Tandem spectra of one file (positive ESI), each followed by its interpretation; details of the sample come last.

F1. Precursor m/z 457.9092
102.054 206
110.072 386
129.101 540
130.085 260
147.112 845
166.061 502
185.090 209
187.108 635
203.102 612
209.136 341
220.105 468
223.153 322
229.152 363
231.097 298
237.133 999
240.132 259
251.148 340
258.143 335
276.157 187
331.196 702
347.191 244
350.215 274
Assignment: By mass alone: 102.054 C4H8NO2+. No confident formula. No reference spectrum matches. Observed at 2.8 min.

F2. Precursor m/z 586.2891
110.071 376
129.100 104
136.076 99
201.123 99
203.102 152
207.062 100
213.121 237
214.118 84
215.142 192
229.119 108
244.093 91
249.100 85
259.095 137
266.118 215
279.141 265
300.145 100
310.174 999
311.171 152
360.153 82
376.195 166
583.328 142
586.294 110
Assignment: By mass alone: 136.076 C8H10NO+. No confident formula. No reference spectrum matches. Observed at 3.2 min.

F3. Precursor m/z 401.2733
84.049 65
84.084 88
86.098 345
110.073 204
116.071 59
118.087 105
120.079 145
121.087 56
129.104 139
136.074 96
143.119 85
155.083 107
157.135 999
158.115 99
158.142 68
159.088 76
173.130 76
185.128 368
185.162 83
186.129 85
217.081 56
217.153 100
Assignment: By mass alone: 118.087 C5H12NO2+, 116.071 C5H10NO2+. No confident formula. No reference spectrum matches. Observed at 3.4 min.

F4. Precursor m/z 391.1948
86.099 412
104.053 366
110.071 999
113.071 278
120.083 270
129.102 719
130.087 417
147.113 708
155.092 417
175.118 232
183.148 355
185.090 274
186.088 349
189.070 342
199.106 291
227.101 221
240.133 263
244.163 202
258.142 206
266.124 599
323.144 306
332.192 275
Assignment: By mass alone: 130.087 C6H12NO2+, 113.071 C5H9N2O+. No confident formula. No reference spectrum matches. Observed at 3.2 min.

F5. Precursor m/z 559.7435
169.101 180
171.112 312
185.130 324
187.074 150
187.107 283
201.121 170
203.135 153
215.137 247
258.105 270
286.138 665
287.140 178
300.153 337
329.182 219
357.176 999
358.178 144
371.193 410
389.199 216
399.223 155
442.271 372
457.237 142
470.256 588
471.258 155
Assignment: By mass alone: 169.101 C13H13+. No confident formula. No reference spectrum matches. Observed at 3.0 min.

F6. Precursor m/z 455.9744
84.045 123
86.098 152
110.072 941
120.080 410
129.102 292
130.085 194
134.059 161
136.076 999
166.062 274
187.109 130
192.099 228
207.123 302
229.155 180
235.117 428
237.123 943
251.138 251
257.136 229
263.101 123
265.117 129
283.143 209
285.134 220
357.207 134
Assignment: By mass alone: 120.080 C8H10N+, 84.045 C4H6NO+. No confident formula. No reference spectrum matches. Observed at 4.0 min.

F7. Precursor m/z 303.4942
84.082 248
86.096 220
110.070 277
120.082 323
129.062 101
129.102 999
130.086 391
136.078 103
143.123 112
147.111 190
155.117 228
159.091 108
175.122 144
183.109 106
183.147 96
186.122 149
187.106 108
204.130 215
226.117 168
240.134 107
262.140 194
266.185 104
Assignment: By mass alone: 86.096 C5H12N+. No confident formula. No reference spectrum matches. Observed at 2.9 min.

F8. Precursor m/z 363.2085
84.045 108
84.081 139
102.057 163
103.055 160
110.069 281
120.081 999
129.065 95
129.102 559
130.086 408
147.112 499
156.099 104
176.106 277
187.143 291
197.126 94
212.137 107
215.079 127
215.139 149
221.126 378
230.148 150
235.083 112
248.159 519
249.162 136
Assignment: By mass alone: 147.112 C6H15N2O2+, 120.081 C8H10N+, 103.055 C8H7+, 84.081 C5H10N+. No confident formula. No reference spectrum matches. Observed at 3.2 min.

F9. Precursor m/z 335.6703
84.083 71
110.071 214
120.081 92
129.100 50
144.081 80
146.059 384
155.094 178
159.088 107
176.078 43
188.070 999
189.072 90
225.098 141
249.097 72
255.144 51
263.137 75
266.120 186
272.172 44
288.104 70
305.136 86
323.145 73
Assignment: By mass alone: 120.081 C8H10N+. No confident formula. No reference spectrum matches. Observed at 3.1 min.

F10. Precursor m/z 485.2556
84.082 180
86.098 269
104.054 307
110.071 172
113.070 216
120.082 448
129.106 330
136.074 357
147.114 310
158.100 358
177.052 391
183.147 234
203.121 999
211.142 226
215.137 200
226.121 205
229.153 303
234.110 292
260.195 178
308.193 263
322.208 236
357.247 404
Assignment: By mass alone: 120.082 C8H10N+. No confident formula. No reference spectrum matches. Observed at 3.7 min.

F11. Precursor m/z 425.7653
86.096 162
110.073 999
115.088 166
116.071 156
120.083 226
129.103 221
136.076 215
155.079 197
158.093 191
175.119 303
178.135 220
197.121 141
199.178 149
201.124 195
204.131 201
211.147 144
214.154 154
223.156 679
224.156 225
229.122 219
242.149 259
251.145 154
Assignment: By mass alone: 136.076 C8H10NO+, 129.103 C6H13N2O+, 116.071 C5H10NO2+, 86.096 C5H12N+. No confident formula. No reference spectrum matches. Observed at 3.8 min.

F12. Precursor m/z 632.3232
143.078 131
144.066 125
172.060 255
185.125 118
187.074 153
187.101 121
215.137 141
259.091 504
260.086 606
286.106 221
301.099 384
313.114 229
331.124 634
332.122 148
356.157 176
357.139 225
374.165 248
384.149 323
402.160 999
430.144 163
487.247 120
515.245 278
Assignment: By mass alone: 144.066 C6H10NO3+. No confident formula. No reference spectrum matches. Observed at 3.1 min.

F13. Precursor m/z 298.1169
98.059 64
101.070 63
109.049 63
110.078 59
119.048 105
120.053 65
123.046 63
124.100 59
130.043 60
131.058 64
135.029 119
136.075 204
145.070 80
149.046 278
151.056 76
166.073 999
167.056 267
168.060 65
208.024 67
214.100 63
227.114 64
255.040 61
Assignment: By mass alone: 101.070 C4H9N2O+. No confident formula. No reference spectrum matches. Observed at 1.1 min.

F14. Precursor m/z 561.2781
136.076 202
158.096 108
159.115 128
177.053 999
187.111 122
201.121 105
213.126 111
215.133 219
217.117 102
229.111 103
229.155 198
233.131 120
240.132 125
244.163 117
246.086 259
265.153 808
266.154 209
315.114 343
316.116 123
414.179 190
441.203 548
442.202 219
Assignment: By mass alone: 158.096 C11H12N+, 136.076 C8H10NO+. No confident formula. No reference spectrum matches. Observed at 3.5 min.

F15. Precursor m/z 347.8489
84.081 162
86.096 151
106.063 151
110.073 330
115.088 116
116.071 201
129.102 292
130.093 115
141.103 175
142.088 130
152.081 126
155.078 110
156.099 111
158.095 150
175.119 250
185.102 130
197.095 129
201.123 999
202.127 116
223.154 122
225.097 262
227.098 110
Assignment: By mass alone: 141.103 C7H13N2O+, 116.071 C5H10NO2+, 86.096 C5H12N+, 84.081 C5H10N+. No confident formula. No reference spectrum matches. Observed at 3.0 min.

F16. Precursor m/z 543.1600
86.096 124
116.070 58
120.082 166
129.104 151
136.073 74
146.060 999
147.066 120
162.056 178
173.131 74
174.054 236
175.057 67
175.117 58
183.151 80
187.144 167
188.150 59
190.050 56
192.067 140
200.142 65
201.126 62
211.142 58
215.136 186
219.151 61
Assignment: By mass alone: 116.070 C5H10NO2+, 86.096 C5H12N+. No confident formula. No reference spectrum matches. Observed at 3.9 min.

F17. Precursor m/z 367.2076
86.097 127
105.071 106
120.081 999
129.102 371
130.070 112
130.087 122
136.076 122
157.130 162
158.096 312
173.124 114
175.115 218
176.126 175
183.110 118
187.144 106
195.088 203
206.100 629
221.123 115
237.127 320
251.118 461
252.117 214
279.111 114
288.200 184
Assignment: Losses from the precursor: C6H12O6 to 187.144. By mass alone: 158.096 C11H12N+, 130.087 C6H12NO2+, 120.081 C8H10N+, 86.097 C5H12N+. No confident formula. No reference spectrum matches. Observed at 3.1 min.

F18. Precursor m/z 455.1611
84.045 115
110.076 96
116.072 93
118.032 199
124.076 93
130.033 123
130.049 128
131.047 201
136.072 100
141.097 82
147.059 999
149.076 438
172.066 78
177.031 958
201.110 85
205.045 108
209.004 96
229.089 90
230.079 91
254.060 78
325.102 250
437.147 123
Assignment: By mass alone: 130.049 C5H8NO3+, 84.045 C4H6NO+. No confident formula. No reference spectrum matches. Observed at 2.5 min.

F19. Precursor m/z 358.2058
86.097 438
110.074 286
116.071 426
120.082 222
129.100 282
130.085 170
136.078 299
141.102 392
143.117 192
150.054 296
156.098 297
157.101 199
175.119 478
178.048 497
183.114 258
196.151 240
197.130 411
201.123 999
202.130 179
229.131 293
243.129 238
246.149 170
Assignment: By mass alone: 157.101 C12H13+, 116.071 C5H10NO2+, 86.097 C5H12N+. No confident formula. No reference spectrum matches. Observed at 3.1 min.

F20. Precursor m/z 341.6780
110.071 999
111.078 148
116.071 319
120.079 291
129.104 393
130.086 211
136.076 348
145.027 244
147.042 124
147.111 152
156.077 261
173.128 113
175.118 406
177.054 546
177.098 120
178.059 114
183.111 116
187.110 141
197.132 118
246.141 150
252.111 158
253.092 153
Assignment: By mass alone: 136.076 C8H10NO+, 116.071 C5H10NO2+. No confident formula. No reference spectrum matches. Observed at 3.0 min.

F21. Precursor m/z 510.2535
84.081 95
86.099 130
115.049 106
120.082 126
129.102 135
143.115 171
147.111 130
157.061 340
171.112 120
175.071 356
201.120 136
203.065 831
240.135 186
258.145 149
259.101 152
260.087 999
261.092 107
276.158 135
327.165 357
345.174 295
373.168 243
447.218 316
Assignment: By mass alone: 120.082 C8H10N+, 115.049 C4H7N2O2+, 84.081 C5H10N+. No confident formula. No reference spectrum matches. Observed at 3.1 min.

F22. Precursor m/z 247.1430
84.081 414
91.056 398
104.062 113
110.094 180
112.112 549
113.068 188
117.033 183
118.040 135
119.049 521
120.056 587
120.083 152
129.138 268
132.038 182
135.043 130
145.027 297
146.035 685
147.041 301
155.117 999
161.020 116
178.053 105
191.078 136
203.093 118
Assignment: Formula candidates: C14H19N2O2+ (67% of fragment height). If C14H19N2O2+: assigned ions: 155.117 C8H15N2O+, 145.027 C9H5O2+, 135.043 C8H7O2+, 119.049 C8H7O+, 117.033 C8H5O+, 112.112 C7H14N+, 84.081 C5H10N+. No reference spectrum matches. Observed at 3.3 min.

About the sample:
Source: Mus musculus
MS platform: maXis
Sample metadata: treatment: gavage of Tyrosocholic acid; material: caecum; background: antibiotic treated (ampicillin, vancomycin, neomycin, metronidazole); health: healthy; method: C18 reverse phase, ESI positive, maXis Impact HD; extract: methanol-water (7:3)
Project: Antibiotic Mice All Tissue
Tags: Antibiotics, Bile Acids, Mice tissue
